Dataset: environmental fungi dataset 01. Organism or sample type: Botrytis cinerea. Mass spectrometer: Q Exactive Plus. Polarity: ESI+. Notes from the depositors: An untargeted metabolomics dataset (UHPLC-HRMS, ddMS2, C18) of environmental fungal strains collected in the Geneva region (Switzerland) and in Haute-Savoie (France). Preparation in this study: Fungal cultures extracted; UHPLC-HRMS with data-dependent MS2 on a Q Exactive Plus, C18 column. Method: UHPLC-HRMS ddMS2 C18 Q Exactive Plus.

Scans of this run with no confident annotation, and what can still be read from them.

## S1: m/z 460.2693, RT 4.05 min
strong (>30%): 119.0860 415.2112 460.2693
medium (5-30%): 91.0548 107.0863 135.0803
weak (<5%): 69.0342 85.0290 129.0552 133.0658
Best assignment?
Small ions: 119.0860 C9H11+, 107.0863 C8H11+, 91.0548 C7H7+. No formula scored well. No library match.

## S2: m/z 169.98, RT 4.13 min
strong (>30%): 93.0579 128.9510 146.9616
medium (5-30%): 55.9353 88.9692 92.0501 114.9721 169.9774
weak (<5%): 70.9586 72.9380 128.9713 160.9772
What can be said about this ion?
Likely inorganic or metal-containing ion. (p = 0.80)

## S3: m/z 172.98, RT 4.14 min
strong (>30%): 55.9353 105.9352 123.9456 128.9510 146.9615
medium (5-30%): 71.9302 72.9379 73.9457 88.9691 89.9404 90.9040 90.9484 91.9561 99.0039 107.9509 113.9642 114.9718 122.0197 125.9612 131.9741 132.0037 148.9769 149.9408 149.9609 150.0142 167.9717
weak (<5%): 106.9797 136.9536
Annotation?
Likely inorganic or metal-containing ion. (p = 0.80)

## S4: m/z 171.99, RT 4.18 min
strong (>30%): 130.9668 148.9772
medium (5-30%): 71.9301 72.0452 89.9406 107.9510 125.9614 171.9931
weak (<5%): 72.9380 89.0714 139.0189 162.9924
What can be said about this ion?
Likely inorganic or metal-containing ion. (p = 0.80)

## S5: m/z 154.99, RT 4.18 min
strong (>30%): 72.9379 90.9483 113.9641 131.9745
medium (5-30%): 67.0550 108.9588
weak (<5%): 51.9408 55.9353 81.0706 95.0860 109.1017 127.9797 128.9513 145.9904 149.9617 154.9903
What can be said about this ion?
Likely inorganic or metal-containing ion. (p = 0.80)

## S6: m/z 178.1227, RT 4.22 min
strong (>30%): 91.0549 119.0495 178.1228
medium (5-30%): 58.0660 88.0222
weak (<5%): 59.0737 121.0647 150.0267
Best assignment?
Small ions: 121.0647 C8H9O+, 91.0549 C7H7+. No formula scored well. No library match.

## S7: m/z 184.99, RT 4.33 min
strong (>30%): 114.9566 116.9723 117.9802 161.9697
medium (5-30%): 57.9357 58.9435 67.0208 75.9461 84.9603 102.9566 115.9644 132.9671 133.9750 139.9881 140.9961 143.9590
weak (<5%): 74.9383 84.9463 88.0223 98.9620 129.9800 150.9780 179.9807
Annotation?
Likely inorganic or metal-containing ion. (p = 0.80)

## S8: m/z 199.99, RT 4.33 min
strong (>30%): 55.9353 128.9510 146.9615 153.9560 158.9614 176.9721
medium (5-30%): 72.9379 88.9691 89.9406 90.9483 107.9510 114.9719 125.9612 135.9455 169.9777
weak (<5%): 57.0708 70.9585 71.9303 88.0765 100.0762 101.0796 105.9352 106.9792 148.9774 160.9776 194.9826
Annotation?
Likely inorganic or metal-containing ion. (p = 0.80)

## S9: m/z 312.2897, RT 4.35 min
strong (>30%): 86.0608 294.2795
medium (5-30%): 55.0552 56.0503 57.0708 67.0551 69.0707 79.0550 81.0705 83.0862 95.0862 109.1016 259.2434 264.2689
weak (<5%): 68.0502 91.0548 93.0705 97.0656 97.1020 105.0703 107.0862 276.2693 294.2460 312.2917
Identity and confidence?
Small ions: 109.1016 C8H13+, 95.0862 C7H11+, 83.0862 C6H11+, 81.0705 C6H9+. No formula scored well. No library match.

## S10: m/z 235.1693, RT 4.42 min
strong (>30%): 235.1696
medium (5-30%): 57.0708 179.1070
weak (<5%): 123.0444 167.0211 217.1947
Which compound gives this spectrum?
Small ions: 123.0444 C7H7O2+. No formula scored well. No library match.

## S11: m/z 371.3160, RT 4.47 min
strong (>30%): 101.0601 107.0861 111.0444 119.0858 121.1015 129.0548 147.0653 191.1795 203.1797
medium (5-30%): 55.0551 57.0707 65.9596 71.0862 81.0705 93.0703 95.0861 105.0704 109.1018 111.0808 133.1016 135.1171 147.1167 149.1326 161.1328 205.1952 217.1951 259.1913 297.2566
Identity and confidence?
Small ions: 161.1328 C12H17+, 149.1326 C11H17+, 147.0653 C6H11O4+, 135.1171 C10H15+, 133.1016 C10H13+, 129.0548 C6H9O3+, 121.1015 C9H13+, 119.0858 C9H11+, 111.0808 C7H11O+, 111.0444 C6H7O2+, 109.1018 C8H13+, 107.0861 C8H11+, 105.0704 C8H9+, 101.0601 C5H9O2+, 95.0861 C7H11+, 93.0703 C7H9+, 81.0705 C6H9+. No formula scored well. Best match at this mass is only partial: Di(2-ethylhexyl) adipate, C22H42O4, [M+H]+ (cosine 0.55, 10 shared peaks).

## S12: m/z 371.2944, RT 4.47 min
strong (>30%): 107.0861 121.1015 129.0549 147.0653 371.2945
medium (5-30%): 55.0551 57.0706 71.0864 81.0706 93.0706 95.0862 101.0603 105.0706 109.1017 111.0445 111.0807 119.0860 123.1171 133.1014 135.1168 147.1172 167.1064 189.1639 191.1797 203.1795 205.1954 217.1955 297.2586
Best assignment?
Small ions: 147.1172 C11H15+, 147.0653 C6H11O4+, 135.1168 C10H15+, 133.1014 C10H13+, 129.0549 C6H9O3+, 123.1171 C9H15+, 121.1015 C9H13+, 119.0860 C9H11+, 111.0807 C7H11O+, 111.0445 C6H7O2+, 109.1017 C8H13+, 107.0861 C8H11+, 105.0706 C8H9+, 101.0603 C5H9O2+, 95.0862 C7H11+, 93.0706 C7H9+. No formula scored well. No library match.

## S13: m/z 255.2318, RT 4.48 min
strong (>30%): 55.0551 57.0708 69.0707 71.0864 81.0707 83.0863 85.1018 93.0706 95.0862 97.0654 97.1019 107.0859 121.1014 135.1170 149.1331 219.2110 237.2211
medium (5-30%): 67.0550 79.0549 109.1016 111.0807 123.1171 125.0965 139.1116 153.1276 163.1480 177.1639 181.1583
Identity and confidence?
Small ions: 153.1276 C10H17O+, 125.0965 C8H13O+, 123.1171 C9H15+, 111.0807 C7H11O+, 109.1016 C8H13+, 97.1019 C7H13+, 97.0654 C6H9O+, 95.0862 C7H11+, 85.1018 C6H13+. No formula scored well. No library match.

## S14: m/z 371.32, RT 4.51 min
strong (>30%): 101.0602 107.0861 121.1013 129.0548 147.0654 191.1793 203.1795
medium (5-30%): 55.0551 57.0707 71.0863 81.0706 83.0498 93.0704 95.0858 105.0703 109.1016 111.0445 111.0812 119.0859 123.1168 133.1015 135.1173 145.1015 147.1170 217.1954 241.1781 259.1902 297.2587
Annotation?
Small ions: 147.1170 C11H15+, 147.0654 C6H11O4+, 145.1015 C11H13+, 135.1173 C10H15+, 133.1015 C10H13+, 129.0548 C6H9O3+, 123.1168 C9H15+, 121.1013 C9H13+, 119.0859 C9H11+, 111.0812 C7H11O+, 111.0445 C6H7O2+, 109.1016 C8H13+, 107.0861 C8H11+, 105.0703 C8H9+, 101.0602 C5H9O2+, 95.0858 C7H11+, 93.0704 C7H9+, 83.0498 C5H7O+. No formula scored well. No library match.

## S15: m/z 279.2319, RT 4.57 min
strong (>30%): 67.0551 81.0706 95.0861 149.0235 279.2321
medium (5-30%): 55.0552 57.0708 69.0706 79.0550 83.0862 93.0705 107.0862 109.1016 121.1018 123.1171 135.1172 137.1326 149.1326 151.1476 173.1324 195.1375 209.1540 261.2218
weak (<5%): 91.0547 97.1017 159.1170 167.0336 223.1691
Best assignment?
Small ions: 149.1326 C11H17+, 137.1326 C10H17+, 135.1172 C10H15+, 123.1171 C9H15+, 121.1018 C9H13+, 109.1016 C8H13+, 107.0862 C8H11+, 95.0861 C7H11+, 93.0705 C7H9+. No formula scored well. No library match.

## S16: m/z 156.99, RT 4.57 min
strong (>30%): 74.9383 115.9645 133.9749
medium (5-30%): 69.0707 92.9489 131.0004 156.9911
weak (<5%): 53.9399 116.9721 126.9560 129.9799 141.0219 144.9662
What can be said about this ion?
Likely inorganic or metal-containing ion. (p = 0.80)

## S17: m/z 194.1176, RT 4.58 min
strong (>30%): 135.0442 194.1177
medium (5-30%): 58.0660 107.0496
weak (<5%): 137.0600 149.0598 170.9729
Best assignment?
Small ions: 107.0496 C7H7O+. No formula scored well. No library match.

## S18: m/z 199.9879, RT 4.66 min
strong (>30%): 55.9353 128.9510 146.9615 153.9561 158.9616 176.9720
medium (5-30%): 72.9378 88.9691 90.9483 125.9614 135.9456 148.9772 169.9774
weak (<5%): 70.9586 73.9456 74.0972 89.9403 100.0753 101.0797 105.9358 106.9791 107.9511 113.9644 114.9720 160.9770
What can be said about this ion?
Likely inorganic or metal-containing ion. (p = 0.80)

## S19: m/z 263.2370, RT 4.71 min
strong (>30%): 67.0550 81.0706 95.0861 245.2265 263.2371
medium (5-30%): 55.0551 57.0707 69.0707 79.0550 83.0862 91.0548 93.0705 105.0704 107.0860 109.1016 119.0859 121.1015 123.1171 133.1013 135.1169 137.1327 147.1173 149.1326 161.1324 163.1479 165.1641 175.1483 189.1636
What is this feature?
Small ions: 165.1641 C12H21+, 149.1326 C11H17+, 147.1173 C11H15+, 137.1327 C10H17+, 135.1169 C10H15+, 133.1013 C10H13+, 123.1171 C9H15+, 121.1015 C9H13+, 119.0859 C9H11+, 109.1016 C8H13+, 107.0860 C8H11+, 105.0704 C8H9+, 95.0861 C7H11+, 93.0705 C7H9+, 91.0548 C7H7+, 83.0862 C6H11+. No formula scored well. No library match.
